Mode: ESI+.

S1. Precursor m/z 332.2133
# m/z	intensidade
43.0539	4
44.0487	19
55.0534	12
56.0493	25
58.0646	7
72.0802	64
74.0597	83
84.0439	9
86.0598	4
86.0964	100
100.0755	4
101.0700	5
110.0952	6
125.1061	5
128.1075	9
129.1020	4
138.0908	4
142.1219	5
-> By mass alone: 128.1075 C7H14NO+, 86.0964 C5H12N+, 84.0439 C4H6NO+, 74.0597 C3H8NO+, 72.0802 C4H10N+, 58.0646 C3H8N+, 56.0493 C3H6N+, 55.0534 C4H7+, 44.0487 C2H6N+. tR 138 s.

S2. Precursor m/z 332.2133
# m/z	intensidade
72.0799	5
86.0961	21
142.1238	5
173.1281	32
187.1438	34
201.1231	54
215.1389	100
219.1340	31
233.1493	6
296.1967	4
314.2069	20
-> By mass alone: 86.0961 C5H12N+, 72.0799 C4H10N+. tR 139 s.

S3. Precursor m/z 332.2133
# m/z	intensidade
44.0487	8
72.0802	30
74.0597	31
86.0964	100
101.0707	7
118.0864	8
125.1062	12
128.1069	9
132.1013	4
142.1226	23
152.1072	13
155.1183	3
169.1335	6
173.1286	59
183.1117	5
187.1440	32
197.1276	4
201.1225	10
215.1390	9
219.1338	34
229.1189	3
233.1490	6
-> By mass alone: 118.0864 C5H12NO2+, 101.0707 C4H9N2O+, 86.0964 C5H12N+, 74.0597 C3H8NO+, 72.0802 C4H10N+, 44.0487 C2H6N+. tR 139 s.

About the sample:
Organism: Penicillium atrosanguineum
MS platform: 6545 Q-TOF LC/MS
Preparation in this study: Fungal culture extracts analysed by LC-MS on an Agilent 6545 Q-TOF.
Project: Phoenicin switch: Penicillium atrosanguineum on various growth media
